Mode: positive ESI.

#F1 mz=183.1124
69.0446; 145 = C3H5N2+ | 70.0648; 63 = C4H8N+ | 86.0962; 98 = C5H12N+ (loss of C4H3NO2) | 95.0602; 100 = C5H7N2+ (loss of C4H8O2) | 96.0679; 92 | 98.0962; 48 = C6H12N+ (loss of C3H3NO2) | 99.0549; 55 = C4H7N2O+ (loss of C5H8O) | 111.0913; 540 = C6H11N2+ (loss of C3H4O2) | 112.0628; 114 | 115.0538; 304 | 123.0915; 52 = C7H11N2+ (loss of C2H4O2) | 127.1224; 328 = C7H15N2+ (loss of C2O2) | 138.1277; 66 | 142.0652; 76 | 155.1173; 776 = C8H15N2O+ (loss of CO) | 155.1540; 56 | 156.1199; 53 | 168.0679; 81 | 181.1330; 999
Call: Ion C9H15N2O2+, likely [M+H]+ of C9H14N2O2; structure open. Confidence 0.83. Retention time: 189 s.

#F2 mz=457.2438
70.0650; 92 = C4H8N+ | 107.0485; 53 = C7H7O+ | 136.0754; 153 = C8H10NO+ | 137.0795; 20 | 154.0736; 20 | 155.0814; 61 = C7H11N2O2+ | 169.1345; 23 | 197.1280; 289 = C10H17N2O2+ | 198.1312; 34 | 233.1274; 27 | 261.1232; 999 = C14H17N2O3+ | 262.1261; 140
Call: [M+H]+ of C24H32N4O5; a weak lead is Mabetailiamide, CC(C)C1NC(=O)C2CCCN2C(=O)C(Cc2ccc(O)cc2)NC(=O)C2CCCN2C1=O or something close to it. Likely class: Carboxylic acids and derivatives. Confidence 0.60. Retention time: 102 s.
Chance of each structure for C24H32N4O5 [M+H]+: Mabetailiamide, CC(C)C1NC(=O)C2CCCN2C(=O)C(Cc2ccc(O)cc2)NC(=O)C2CCCN2C1=O (60%); something else (40%)

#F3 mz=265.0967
167.0604; 91 = C11H7N2+ (loss of C5H6O2) | 185.0707; 24 = C11H9N2O+ (loss of C5H4O) | 206.0831; 502 = C14H10N2+• | 207.0896; 155 | 208.0946; 29 | 219.0909; 125 = C15H11N2+ (loss of CH2O2) | 220.0959; 27 | 235.0855; 48 = C15H11N2O+ (loss of CH2O) | 247.0865; 178 = C16H11N2O+ (loss of H2O) | 248.0908; 48 | 265.0970; 999 = C16H13N2O2+ precursor
Call: Likely Perlolyrine, OCc1ccc(-c2nccc3c2[nH]c2ccccc23)o1 (C16H12N2O2, [M+H]+). Confidence 0.74. Retention time: 292 s.
Chance of each structure for C16H12N2O2 [M+H]+: Perlolyrine, OCc1ccc(-c2nccc3c2[nH]c2ccccc23)o1 (74%); something else (26%)

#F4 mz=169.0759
115.0533; 193 = C9H7+ (loss of C2H2N2) | 142.0648; 45 = C10H8N+ (loss of HCN) | 167.1176; 48 | 169.0752; 999 = C11H9N2+ precursor
Call: [M+H]+ of C11H8N2; best candidate, uncertain: Norharman, c1ccc2c(c1)[nH]c1cnccc12. Likely class: Indoles and derivatives. Confidence 0.55. Retention time: 176 s.
Chance of each structure for C11H8N2 [M+H]+: Norharman, c1ccc2c(c1)[nH]c1cnccc12 (55%); 5-Carboline, c1ccc2c(c1)[nH]c1ccncc12 (4%); something else (41%)

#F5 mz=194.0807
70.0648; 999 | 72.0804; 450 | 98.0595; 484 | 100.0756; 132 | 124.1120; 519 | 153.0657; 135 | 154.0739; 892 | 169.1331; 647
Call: Ion formula probably C10H12NO3+. Another ion of the same compound would help confirm this. Some main peaks are unassigned, so the spectrum may be mixed. Retention time: 80 s.

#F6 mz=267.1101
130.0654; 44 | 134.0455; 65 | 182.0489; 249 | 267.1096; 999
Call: Ion formula probably C14H16N2NaO2+. Another ion of the same compound would help confirm this. Retention time: 246 s.

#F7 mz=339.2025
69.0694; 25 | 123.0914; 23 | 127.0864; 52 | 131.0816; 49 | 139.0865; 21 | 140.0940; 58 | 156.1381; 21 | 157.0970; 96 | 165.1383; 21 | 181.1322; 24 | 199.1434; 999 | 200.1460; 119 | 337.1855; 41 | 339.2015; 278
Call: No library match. Candidate ion formulas, none certain: C16H27N4O4+, score 0.61. Top candidate: [M+H]+ of C16H26N4O4. If C16H27N4O4+: main product ions: 199.1434 C10H19N2O2+, 157.0970 C7H13N2O2+, 131.0816 C5H11N2O2+, 127.0864 C6H11N2O+. Retention time: 205 s.

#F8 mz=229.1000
70.0647; 45 = C4H8N+ | 84.0443; 37 | 125.0710; 319 = C6H9N2O+ | 126.0745; 23 | 153.1016; 49 = C8H13N2O+ (loss of C2H4OS) | 181.0970; 999 = C9H13N2O2+ (loss of CH4S) | 182.1005; 117 | 227.1389; 25 | 229.0996; 83 = C10H17N2O2S+ precursor
Call: [M+H]+ of C10H16N2O2S; a weak lead is cyclo(methionylpropyl), CSCCC1NC(=O)C2CCCN2C1=O or something close to it. Confidence 0.60. Retention time: 123 s.
Chance of each structure for C10H16N2O2S [M+H]+: cyclo(methionylpropyl), CSCCC1NC(=O)C2CCCN2C1=O (60%); something else (40%)

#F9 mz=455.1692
70.0643; 39 | 120.0804; 65 = C8H10N+ | 210.0797; 51 | 211.1438; 151 | 239.0785; 999 = C12H12N2NaO2+ | 240.0816; 103 | 245.1277; 554 = C14H17N2O2+ | 246.1308; 47
Call: Ion formula probably C24H24N4NaO4+. Confidence 0.58. Retention time: 247 s.

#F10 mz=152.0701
65.0382; 31 | 92.0495; 177 = C6H6N+ (loss of C2H4O2) | 93.0334; 117 = C6H5O+ (loss of C2H5NO) | 110.0597; 999 = C6H8NO+ (loss of C2H2O) | 111.0631; 67 | 135.0906; 34 | 136.0879; 38 | 152.0700; 82 = C8H10NO2+ precursor
Call: Likely Acetaminophen, CC(=O)Nc1ccc(O)cc1 (C8H9NO2, [M+H]+). Confidence 0.90. Retention time: 99 s.
Chance of each structure for C8H9NO2 [M+H]+: Acetaminophen, CC(=O)Nc1ccc(O)cc1 (90%); something else (10%)

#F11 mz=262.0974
70.0647; 40 | 136.0751; 57 | 217.0759; 301 = C15H9N2+ (loss of CH3NO) | 218.0788; 61 | 219.0921; 110 = C15H11N2+ (loss of HNCO) | 262.0977; 999 = C16H12N3O+ precursor
Call: [M+H]+ of C16H11N3O; best candidate, uncertain: 10H-indolo[3,2-b]quinoline-11-carboxamide, NC(=O)c1c2ccccc2nc2c1[nH]c1ccccc12. Confidence 0.63. Retention time: 244 s.
Chance of each structure for C16H11N3O [M+H]+: 10H-indolo[3,2-b]quinoline-11-carboxamide, NC(=O)c1c2ccccc2nc2c1[nH]c1ccccc12 (63%); something else (37%)

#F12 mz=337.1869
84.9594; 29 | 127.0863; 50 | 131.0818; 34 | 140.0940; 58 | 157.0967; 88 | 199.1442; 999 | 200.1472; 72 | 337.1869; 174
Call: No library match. Candidate ion formulas, none certain: C16H25N4O4+, score 0.47. Low-mass fragments fit 157.0967 C7H13N2O2+, 127.0863 C6H11N2O+. Retention time: 202 s.

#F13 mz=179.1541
123.0912; 89 = C7H11N2+ (loss of C4H8) | 125.0703; 87 | 136.0998; 43 = C8H12N2+• | 149.1068; 406 = C9H13N2+ (loss of C2H6) | 150.1141; 217 = C9H14N2+• | 179.1540; 999 = C11H19N2+ precursor
Call: Ion C11H19N2+, likely [M+H]+ of C11H18N2; structure open. Confidence 0.87. Retention time: 169 s.
Chance of each structure for C11H18N2 [M+H]+: 2-butan-2-yl-3,5,6-trimethylpyrazine, CCC(C)c1nc(C)c(C)nc1C (45%); CCC(C)c1cnc(C(C)C)cn1 (10%); CCCc1nc(C)c(CC)nc1C (in silico) (4%); something else (41%)

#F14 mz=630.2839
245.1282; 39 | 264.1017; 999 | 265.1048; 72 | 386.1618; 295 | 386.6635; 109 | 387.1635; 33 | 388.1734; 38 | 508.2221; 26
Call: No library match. Candidate ion formulas, none certain: C32H44N3O8S+, score 0.11. Retention time: 249 s.

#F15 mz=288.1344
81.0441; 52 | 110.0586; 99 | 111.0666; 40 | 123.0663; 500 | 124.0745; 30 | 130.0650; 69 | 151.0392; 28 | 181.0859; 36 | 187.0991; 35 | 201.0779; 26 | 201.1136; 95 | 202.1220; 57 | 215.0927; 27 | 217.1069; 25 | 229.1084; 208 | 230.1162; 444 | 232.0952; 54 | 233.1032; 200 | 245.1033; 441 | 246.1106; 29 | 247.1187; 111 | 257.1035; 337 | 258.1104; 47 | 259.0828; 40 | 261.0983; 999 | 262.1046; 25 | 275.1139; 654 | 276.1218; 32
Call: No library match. Formula: undetermined. Low-mass fragments fit 130.0650 C9H8N+, 123.0663 C5H7N4+, 81.0441 C4H5N2+. Retention time: 161 s.

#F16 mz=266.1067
134.0457; 349 = C5H4N5+ | 165.0225; 96 = C6H5N4S+ | 182.0489; 999 = C6H8N5S+ (loss of C5H8O) | 183.0523; 72 | 184.0451; 48 | 248.0954; 95 = C11H14N5S+ (loss of H2O) | 266.1057; 558 = C11H16N5OS+ precursor
Call: Likely CSc1nc(NCC=C(C)CO)c2[nH]cnc2n1 (C11H15N5OS, [M+H]+). Confidence 0.73. Retention time: 260 s.
Chance of each structure for C11H15N5OS [M+H]+: CSc1nc(NCC=C(C)CO)c2[nH]cnc2n1 (73%); something else (27%)

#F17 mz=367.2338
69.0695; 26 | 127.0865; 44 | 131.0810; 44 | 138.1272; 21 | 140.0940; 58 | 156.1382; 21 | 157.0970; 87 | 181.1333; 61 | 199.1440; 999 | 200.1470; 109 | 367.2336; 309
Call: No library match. Candidate ion formulas, none certain: C18H31N4O4+, score 0.83. Top candidate: [M+H]+ of C18H30N4O4. If C18H31N4O4+: fragments: 199.1440 C10H19N2O2+, 181.1333 C10H17N2O+, 157.0970 C7H13N2O2+, 131.0810 C5H11N2O2+, 127.0865 C6H11N2O+. Retention time: 274 s.

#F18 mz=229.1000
70.0649; 45 = C4H8N+ | 84.0444; 36 | 125.0707; 302 = C6H9N2O+ | 126.0740; 26 | 153.1029; 54 = C8H13N2O+ (loss of C2H4OS) | 181.0968; 999 = C9H13N2O2+ (loss of CH4S) | 182.0999; 107 | 229.1003; 89 = C10H17N2O2S+ precursor
Call: [M+H]+ of C10H16N2O2S; a weak lead is cyclo(methionylpropyl), CSCCC1NC(=O)C2CCCN2C1=O or something close to it. Confidence 0.60. Retention time: 77 s.
Chance of each structure for C10H16N2O2S [M+H]+: cyclo(methionylpropyl), CSCCC1NC(=O)C2CCCN2C1=O (60%); something else (40%)

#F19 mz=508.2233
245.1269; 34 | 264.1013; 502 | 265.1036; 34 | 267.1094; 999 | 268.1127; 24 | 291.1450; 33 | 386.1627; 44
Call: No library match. Candidate ion formulas, none certain: C26H35N3NaO4S+, score 0.15. Retention time: 248 s.

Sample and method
Organism or sample type: Burkholderia
Instrument: impact
Strain: Burkholderia cenocepacia K56-2
Time: 24 h
Medium: LB
Extract: ethyl acetate
Data set: Burkholderia trimethoprim LB
Tags: Burkholderia, Trimethoprim
Repository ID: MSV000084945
